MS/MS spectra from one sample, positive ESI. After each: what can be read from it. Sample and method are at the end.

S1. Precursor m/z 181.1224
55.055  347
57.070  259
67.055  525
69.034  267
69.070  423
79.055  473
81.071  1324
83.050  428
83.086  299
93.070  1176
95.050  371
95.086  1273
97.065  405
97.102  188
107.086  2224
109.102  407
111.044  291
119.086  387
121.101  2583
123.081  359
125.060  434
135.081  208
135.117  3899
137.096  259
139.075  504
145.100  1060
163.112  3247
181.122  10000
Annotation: Likely Dihydroactinidiolide, CC1(C)CCCC2(C)OC(=O)C=C12 (C11H16O2, [M+H]+). Elutes at 10.7 min.
Peak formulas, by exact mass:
55.055 C4H7+ loss of C7H10O2
57.070 C4H9+ loss of C7H8O2
67.055 C5H7+ loss of C6H10O2
69.034 C4H5O+ loss of C7H12O
69.070 C5H9+ loss of C6H8O2
79.055 C6H7+ loss of C5H10O2
81.071 C6H9+ loss of C5H8O2
83.050 C5H7O+ loss of C6H10O
83.086 C6H11+ loss of C5H6O2
93.070 C7H9+ loss of C4H8O2
95.050 C6H7O+ loss of C5H10O
95.086 C7H11+ loss of C4H6O2
97.065 C6H9O+ loss of C5H8O
97.102 C7H13+ loss of C4H4O2
107.086 C8H11+ loss of C3H6O2
109.102 C8H13+ loss of C3H4O2
111.044 C6H7O2+ loss of C5H10
119.086 C9H11+ loss of C2H6O2
121.101 C9H13+ loss of C2H4O2
123.081 C8H11O+ loss of C3H6O
125.060 C7H9O2+ loss of C4H8
135.081 C9H11O+ loss of C2H6O
135.117 C10H15+ loss of CH2O2
137.096 C9H13O+ loss of C2H4O
139.075 C8H11O2+ loss of C3H6
163.112 C11H15O+ loss of H2O
181.122 precursor
Ranked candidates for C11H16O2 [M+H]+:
Dihydroactinidiolide, CC1(C)CCCC2(C)OC(=O)C=C12: 0.82
other: 0.18

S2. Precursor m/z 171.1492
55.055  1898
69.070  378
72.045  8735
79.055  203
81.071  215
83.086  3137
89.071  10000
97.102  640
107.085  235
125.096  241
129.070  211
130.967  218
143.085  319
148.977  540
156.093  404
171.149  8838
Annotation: Ion C9H19N2O+, likely [M+H]+ of C9H18N2O; structure open. Elutes at 10.7 min.
Peak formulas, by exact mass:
55.055 C4H7+ loss of C5H12N2O
72.045 C3H6NO+ loss of C6H13N
83.086 C6H11+ loss of C3H8N2O
89.071 C3H9N2O+ loss of C6H10
97.102 C7H13+ loss of C2H6N2O
171.149 precursor
Ranked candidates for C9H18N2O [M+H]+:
3-Cyclohexyl-1,1-dimethylurea, CN(C)C(=O)NC1CCCCC1: 0.28
other: 0.72

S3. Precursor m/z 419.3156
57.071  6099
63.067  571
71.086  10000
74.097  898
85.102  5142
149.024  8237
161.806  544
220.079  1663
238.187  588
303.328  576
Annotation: Fragments with one fitting formula: 85.102 C6H13+, 71.086 C5H11+. Elutes at 10.7 min.

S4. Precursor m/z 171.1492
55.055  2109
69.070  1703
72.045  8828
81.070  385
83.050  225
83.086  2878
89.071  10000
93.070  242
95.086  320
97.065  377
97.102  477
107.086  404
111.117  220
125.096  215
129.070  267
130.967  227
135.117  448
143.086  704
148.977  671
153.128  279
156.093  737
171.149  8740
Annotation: Ion C9H19N2O+, likely [M+H]+ of C9H18N2O; structure open. Elutes at 10.8 min.
Peak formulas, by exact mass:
55.055 C4H7+ loss of C5H12N2O
69.070 C5H9+ loss of C4H10N2O
72.045 C3H6NO+ loss of C6H13N
83.086 C6H11+ loss of C3H8N2O
89.071 C3H9N2O+ loss of C6H10
97.102 C7H13+ loss of C2H6N2O
107.086 C8H11+ loss of CH8N2O
171.149 precursor
Ranked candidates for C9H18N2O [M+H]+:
3-Cyclohexyl-1,1-dimethylurea, CN(C)C(=O)NC1CCCCC1: 0.48
other: 0.52

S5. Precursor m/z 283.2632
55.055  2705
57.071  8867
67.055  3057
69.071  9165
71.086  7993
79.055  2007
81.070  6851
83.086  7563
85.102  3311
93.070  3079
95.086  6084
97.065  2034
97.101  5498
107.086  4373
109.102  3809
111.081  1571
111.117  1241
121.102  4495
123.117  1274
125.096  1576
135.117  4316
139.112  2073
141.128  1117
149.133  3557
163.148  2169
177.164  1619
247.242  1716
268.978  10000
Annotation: Ion formula C18H35O2+; adduct and structure open. Elutes at 11.0 min.
Peak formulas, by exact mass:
55.055 C4H7+
57.071 C4H9+
67.055 C5H7+
69.071 C5H9+
71.086 C5H11+
79.055 C6H7+
81.070 C6H9+
83.086 C6H11+
85.102 C6H13+ loss of C12H22O2
93.070 C7H9+ loss of C11H26O2
95.086 C7H11+ loss of C11H24O2
97.065 C6H9O+ loss of C12H26O
97.101 C7H13+ loss of C11H22O2
107.086 C8H11+ loss of C10H24O2
109.102 C8H13+ loss of C10H22O2
111.081 C7H11O+ loss of C11H24O
111.117 C8H15+ loss of C10H20O2
121.102 C9H13+ loss of C9H22O2
123.117 C9H15+ loss of C9H20O2
125.096 C8H13O+ loss of C10H22O
135.117 C10H15+ loss of C8H20O2
139.112 C9H15O+ loss of C9H20O
141.128 C9H17O+ loss of C9H18O
149.133 C11H17+ loss of C7H18O2
247.242 C18H31+ loss of 2 H2O

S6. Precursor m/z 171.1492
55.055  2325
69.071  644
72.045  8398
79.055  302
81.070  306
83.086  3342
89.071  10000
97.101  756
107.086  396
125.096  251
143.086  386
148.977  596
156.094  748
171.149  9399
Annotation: Ion C9H19N2O+, likely [M+H]+ of C9H18N2O; structure open. Elutes at 11.1 min.
Peak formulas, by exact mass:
55.055 C4H7+ loss of C5H12N2O
69.071 C5H9+ loss of C4H10N2O
72.045 C3H6NO+ loss of C6H13N
83.086 C6H11+ loss of C3H8N2O
89.071 C3H9N2O+ loss of C6H10
97.101 C7H13+ loss of C2H6N2O
171.149 precursor
Ranked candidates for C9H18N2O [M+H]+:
3-Cyclohexyl-1,1-dimethylurea, CN(C)C(=O)NC1CCCCC1: 0.27
other: 0.73

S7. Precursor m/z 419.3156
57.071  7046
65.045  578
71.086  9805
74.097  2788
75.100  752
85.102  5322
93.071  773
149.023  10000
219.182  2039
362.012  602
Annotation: Fragments with one fitting formula: 149.023 C8H5O3+, 93.071 C7H9+, 85.102 C6H13+, 74.097 C4H12N+, 71.086 C5H11+. Elutes at 11.1 min.

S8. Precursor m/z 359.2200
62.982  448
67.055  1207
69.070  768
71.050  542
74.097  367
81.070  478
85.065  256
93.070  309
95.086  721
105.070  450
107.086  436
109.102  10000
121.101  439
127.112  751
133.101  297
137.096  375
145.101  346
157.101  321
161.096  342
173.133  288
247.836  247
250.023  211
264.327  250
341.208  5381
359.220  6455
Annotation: Fragments with one fitting formula: 127.112 C8H15O+, 109.102 C8H13+, 95.086 C7H11+, 71.050 C4H7O+, 69.070 C5H9+. Elutes at 11.1 min.

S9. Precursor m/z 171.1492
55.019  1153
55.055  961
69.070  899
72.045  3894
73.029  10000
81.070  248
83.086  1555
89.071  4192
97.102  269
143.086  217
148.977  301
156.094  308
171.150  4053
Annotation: Ion formula C9H19N2O+; adduct and structure open. This scan alone may not settle the call. Elutes at 11.2 min.
Peak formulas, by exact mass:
55.019 C3H3O+ loss of C6H16N2
55.055 C4H7+ loss of C5H12N2O
69.070 C5H9+ loss of C4H10N2O
72.045 C3H6NO+ loss of C6H13N
83.086 C6H11+ loss of C3H8N2O
89.071 C3H9N2O+ loss of C6H10
171.150 precursor

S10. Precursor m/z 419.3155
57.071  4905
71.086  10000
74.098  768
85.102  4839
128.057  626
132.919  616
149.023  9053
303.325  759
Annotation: Fragments with one fitting formula: 149.023 C8H5O3+, 85.102 C6H13+, 71.086 C5H11+. Elutes at 11.2 min.

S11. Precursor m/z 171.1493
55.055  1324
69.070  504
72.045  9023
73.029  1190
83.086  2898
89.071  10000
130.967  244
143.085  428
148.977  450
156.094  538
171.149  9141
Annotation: Ion C9H19N2O+, likely [M+H]+ of C9H18N2O; structure open. Elutes at 11.3 min.
Peak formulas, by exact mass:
55.055 C4H7+ loss of C5H12N2O
69.070 C5H9+ loss of C4H10N2O
72.045 C3H6NO+ loss of C6H13N
83.086 C6H11+ loss of C3H8N2O
89.071 C3H9N2O+ loss of C6H10
171.149 precursor
Ranked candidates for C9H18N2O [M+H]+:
3-Cyclohexyl-1,1-dimethylurea, CN(C)C(=O)NC1CCCCC1: 0.28
other: 0.72

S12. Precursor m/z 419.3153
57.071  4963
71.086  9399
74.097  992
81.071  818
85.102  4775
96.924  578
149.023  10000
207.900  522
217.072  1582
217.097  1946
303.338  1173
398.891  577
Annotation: Fragments with one fitting formula: 149.023 C8H5O3+, 85.102 C6H13+, 81.071 C6H9+, 74.097 C4H12N+, 71.086 C5H11+. Elutes at 11.4 min.

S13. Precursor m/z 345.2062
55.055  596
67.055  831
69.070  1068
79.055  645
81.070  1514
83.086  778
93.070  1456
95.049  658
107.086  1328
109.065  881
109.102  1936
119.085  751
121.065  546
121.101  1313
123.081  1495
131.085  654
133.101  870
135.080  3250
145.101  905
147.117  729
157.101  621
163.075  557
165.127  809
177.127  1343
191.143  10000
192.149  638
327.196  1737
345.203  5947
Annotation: Losses from the precursor: H2O to 327.196. Fragments with one fitting formula: 165.127 C11H17O+, 131.085 C10H11+, 123.081 C8H11O+, 121.101 C9H13+, 121.065 C8H9O+, 109.102 C8H13+, 109.065 C7H9O+, 107.086 C8H11+, 95.049 C6H7O+, 93.070 C7H9+, 83.086 C6H11+, 81.070 C6H9+, 79.055 C6H7+, 69.070 C5H9+, 67.055 C5H7+. Elutes at 11.4 min.

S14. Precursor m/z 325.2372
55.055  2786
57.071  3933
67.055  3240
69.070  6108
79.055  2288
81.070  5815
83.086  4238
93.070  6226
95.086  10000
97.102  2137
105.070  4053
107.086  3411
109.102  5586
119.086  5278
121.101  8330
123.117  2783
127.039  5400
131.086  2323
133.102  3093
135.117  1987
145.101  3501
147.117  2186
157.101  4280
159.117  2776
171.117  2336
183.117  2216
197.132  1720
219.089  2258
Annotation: Formula candidates: C19H33O4+ 0.84. If right, neutral C19H32O4, [M+H]+. Under C19H33O4+: assigned ions: 171.117 C13H15+, 159.117 C12H15+, 157.101 C12H13+, 147.117 C11H15+, 145.101 C11H13+, 135.117 C10H15+, 133.102 C10H13+, 131.086 C10H11+, 127.039 C6H7O3+, 123.117 C9H15+, 121.101 C9H13+, 119.086 C9H11+, 109.102 C8H13+, 107.086 C8H11+, 105.070 C8H9+, 97.102 C7H13+, 95.086 C7H11+, 93.070 C7H9+, 83.086 C6H11+, 81.070 C6H9+, 79.055 C6H7+, 69.070 C5H9+, 67.055 C5H7+, 57.071 C4H9+, 55.055 C4H7+. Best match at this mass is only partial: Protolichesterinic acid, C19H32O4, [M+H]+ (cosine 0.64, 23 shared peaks). Elutes at 11.4 min.

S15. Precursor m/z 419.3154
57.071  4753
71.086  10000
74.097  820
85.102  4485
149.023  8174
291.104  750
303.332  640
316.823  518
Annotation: Fragments with one fitting formula: 149.023 C8H5O3+, 85.102 C6H13+, 74.097 C4H12N+, 71.086 C5H11+. Elutes at 11.5 min.

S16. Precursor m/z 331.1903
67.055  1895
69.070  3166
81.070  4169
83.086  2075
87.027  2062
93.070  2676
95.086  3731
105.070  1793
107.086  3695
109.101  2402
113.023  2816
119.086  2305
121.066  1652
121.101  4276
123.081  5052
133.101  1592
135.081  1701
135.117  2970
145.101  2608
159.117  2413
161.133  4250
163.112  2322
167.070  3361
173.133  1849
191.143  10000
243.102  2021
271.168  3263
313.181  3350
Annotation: Losses from the precursor: H2O to 313.181. Fragments with one fitting formula: 173.133 C13H17+, 163.112 C11H15O+, 161.133 C12H17+, 145.101 C11H13+, 135.117 C10H15+, 135.081 C9H11O+, 133.101 C10H13+, 123.081 C8H11O+, 119.086 C9H11+, 113.023 C5H5O3+, 109.101 C8H13+, 107.086 C8H11+, 105.070 C8H9+, 95.086 C7H11+, 93.070 C7H9+, 83.086 C6H11+, 81.070 C6H9+, 69.070 C5H9+. Elutes at 11.5 min.

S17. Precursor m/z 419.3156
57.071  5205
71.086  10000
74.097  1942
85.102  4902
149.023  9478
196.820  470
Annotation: Fragments with one fitting formula: 149.023 C8H5O3+, 85.102 C6H13+, 74.097 C4H12N+, 71.086 C5H11+. Elutes at 11.6 min.

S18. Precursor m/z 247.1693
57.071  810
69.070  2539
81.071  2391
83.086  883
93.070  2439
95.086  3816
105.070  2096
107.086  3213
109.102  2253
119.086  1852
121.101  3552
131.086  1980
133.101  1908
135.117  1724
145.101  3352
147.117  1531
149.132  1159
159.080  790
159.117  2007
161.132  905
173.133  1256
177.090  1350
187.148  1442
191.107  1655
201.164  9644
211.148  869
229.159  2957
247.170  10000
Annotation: Ion C16H23O2+, likely [M+H]+ of C16H22O2; structure open. Elutes at 11.7 min.
Peak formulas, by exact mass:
57.071 C4H9+ loss of C12H14O2
69.070 C5H9+ loss of C11H14O2
81.071 C6H9+ loss of C10H14O2
83.086 C6H11+ loss of C10H12O2
93.070 C7H9+ loss of C9H14O2
95.086 C7H11+ loss of C9H12O2
105.070 C8H9+ loss of C8H14O2
107.086 C8H11+ loss of C8H12O2
109.102 C8H13+ loss of C8H10O2
119.086 C9H11+ loss of C7H12O2
121.101 C9H13+ loss of C7H10O2
131.086 C10H11+ loss of C6H12O2
133.101 C10H13+ loss of C6H10O2
135.117 C10H15+ loss of C6H8O2
145.101 C11H13+ loss of C5H10O2
147.117 C11H15+ loss of C5H8O2
149.132 C11H17+ loss of C5H6O2
159.080 C11H11O+ loss of C5H12O
159.117 C12H15+ loss of C4H8O2
161.132 C12H17+ loss of C4H6O2
173.133 C13H17+ loss of C3H6O2
187.148 C14H19+ loss of C2H4O2
191.107 C12H15O2+ loss of C4H8
201.164 C15H21+ loss of CH2O2
211.148 C16H19+ loss of 2 H2O
229.159 C16H21O+ loss of H2O
247.170 precursor

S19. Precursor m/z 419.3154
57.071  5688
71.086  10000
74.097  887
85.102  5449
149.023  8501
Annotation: Fragments with one fitting formula: 149.023 C8H5O3+, 85.102 C6H13+, 74.097 C4H12N+, 71.086 C5H11+. Elutes at 11.8 min.

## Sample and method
Sample origin: Chlorogloeopsis fritschii PCC 6912
Acquired on: Q Exactive HF
Extract: solid phase extraction
Material: culture supernatant
Setting: shaking flask culture
Project: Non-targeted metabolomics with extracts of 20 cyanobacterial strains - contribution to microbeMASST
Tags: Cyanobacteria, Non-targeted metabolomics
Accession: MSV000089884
